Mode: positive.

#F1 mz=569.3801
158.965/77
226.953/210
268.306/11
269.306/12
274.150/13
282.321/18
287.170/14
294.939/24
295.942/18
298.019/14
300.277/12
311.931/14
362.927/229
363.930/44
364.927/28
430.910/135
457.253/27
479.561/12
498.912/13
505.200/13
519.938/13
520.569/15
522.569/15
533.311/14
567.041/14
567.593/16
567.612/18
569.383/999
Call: Ion formula C33H54NaO6+; adduct and structure open. This ion alone may not settle the call. Retention time: 9.4 min.

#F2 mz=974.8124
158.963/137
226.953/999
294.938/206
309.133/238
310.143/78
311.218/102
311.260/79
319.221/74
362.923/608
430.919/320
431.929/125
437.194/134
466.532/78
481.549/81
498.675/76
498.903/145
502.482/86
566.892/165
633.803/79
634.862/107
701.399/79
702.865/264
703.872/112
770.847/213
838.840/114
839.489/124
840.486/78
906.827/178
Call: Tentative composition C63H108NO6+. Much of the strong signal is not assigned to this ion. Retention time: 10.4 min.

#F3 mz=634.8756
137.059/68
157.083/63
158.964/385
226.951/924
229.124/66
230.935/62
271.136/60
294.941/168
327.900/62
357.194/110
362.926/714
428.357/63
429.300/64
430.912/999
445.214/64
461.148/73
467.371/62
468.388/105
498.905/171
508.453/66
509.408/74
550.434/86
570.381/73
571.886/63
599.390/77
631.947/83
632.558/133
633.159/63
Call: Likely inorganic or metal-containing ion. Retention time: 10.4 min.

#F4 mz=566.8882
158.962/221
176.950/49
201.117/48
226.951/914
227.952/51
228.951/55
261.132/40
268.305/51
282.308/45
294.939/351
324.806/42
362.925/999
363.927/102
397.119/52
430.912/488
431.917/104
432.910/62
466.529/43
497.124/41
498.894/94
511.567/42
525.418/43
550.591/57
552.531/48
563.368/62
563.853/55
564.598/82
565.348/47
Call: Likely inorganic or metal-containing ion. Retention time: 9.5 min.

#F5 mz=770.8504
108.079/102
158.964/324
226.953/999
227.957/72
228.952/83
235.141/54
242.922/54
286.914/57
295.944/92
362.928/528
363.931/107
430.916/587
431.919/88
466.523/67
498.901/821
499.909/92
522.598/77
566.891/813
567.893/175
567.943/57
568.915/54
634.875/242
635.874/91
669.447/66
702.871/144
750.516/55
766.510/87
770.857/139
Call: Likely salt cluster ion: C11H7O18F6Na10+. Retention time: 10.7 min.

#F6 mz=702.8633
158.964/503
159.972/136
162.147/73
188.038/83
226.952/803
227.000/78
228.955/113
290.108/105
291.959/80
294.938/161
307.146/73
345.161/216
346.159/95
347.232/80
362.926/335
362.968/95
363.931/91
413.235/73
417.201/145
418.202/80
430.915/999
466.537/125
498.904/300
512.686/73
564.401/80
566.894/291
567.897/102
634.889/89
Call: Likely salt cluster ion: C10H6O16F6Na9+. A better scan would help confirm this. Retention time: 9.8 min.

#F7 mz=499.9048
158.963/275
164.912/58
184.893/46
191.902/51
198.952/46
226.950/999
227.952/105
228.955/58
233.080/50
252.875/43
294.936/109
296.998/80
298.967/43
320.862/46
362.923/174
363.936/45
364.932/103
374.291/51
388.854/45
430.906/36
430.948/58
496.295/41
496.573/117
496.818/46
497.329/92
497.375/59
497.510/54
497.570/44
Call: Likely inorganic or metal-containing ion. Retention time: 9.7 min.

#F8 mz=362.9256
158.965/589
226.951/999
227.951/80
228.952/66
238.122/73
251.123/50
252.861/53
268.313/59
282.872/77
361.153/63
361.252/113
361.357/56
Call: Likely inorganic or metal-containing ion. Retention time: 9.3 min.

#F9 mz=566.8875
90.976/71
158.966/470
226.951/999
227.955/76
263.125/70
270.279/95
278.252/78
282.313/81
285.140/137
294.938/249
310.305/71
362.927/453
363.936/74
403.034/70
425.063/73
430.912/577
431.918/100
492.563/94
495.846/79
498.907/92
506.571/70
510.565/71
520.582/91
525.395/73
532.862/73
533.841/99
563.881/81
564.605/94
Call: Likely inorganic or metal-containing ion. Retention time: 9.6 min.

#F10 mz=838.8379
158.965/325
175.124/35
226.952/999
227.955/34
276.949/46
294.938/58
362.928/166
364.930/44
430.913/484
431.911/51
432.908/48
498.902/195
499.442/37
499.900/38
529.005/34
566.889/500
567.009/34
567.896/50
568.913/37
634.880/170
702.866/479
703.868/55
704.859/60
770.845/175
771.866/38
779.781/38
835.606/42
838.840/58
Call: Likely salt cluster ion: C12H8O20F6Na11+. Retention time: 10.8 min.

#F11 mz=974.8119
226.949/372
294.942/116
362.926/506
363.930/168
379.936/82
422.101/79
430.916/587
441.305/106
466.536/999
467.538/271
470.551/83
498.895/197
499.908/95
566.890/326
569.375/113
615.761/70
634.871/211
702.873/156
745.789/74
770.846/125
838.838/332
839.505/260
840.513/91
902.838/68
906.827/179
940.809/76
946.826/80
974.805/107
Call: Tentative composition C63H108NO6+. Much of the strong signal is not assigned to this ion. Retention time: 9.9 min.

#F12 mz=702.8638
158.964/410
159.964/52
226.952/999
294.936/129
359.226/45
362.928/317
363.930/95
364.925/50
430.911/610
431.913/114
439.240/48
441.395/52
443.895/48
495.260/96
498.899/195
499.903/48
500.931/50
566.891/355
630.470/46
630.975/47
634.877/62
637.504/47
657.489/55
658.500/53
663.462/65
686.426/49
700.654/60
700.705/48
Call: Likely salt cluster ion: C10H6O16F6Na9+. Retention time: 10.3 min.

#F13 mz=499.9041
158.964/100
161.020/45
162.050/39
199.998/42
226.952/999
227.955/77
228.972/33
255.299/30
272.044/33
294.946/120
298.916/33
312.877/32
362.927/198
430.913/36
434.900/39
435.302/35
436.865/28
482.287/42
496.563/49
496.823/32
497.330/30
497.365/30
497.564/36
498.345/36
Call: Likely inorganic or metal-containing ion. Retention time: 9.7 min.

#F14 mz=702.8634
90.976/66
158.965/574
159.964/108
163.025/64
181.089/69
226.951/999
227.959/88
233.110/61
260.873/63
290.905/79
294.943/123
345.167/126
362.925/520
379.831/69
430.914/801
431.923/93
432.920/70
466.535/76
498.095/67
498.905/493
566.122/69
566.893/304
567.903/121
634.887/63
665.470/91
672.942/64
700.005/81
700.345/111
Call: Likely salt cluster ion: C10H6O16F6Na9+. Retention time: 9.3 min.

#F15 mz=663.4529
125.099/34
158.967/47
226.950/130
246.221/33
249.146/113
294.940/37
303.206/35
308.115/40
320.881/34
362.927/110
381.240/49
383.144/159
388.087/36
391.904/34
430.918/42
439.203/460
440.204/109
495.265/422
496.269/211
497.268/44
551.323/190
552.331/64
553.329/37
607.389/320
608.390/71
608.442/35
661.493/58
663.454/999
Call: [M+H]+ of C42H63O4P, probably Tris(2,4-di-tert-butylphenyl)phosphate, CC(C)(C)c1ccc(OP(=O)(Oc2ccc(C(C)(C)C)cc2C(C)(C)C)Oc2ccc(C(C)(C)C)cc2C(C)(C)C)c(C(C)(C)C)c1. Likely class: Organic phosphoric acids and derivatives. Retention time: 10.3 min.
Ranked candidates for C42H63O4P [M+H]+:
  78% Tris(2,4-di-tert-butylphenyl)phosphate, CC(C)(C)c1ccc(OP(=O)(Oc2ccc(C(C)(C)C)cc2C(C)(C)C)Oc2ccc(C(C)(C)C)cc2C(C)(C)C)c(C(C)(C)C)c1
  22% not listed

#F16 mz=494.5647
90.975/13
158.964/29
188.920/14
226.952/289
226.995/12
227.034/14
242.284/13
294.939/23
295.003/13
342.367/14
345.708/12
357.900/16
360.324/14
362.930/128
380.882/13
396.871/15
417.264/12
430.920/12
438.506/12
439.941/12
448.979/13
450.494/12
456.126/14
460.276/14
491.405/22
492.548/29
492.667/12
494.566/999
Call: Tentative composition C34H72N+. A better scan would help confirm this. Retention time: 9.3 min.

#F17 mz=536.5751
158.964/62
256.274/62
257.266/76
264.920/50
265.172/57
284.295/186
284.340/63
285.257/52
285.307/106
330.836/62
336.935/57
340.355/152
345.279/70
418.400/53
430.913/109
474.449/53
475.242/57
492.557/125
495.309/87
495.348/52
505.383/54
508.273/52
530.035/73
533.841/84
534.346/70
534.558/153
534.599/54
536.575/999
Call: Tentative composition C36H74NO+. Retention time: 9.4 min.

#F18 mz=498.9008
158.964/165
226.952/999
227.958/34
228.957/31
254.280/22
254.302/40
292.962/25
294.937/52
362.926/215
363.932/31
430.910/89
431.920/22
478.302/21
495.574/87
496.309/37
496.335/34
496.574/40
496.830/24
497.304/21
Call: Likely inorganic or metal-containing ion. Retention time: 11.0 min.

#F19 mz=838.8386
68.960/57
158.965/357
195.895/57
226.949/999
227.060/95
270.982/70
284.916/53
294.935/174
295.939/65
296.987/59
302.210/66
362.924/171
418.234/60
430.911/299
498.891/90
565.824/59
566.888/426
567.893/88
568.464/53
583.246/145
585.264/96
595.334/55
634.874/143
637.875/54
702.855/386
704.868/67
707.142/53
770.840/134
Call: Likely salt cluster ion: C12H8O20F6Na11+. Retention time: 9.7 min.

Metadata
Organism or sample type: Cyanobacteria
Acquired on: maXis
Preparation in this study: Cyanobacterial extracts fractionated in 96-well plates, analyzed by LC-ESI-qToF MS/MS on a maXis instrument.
This injection: method: LC-ESI-qToF MS/MS, maXis
Dataset: Cyanobacteria
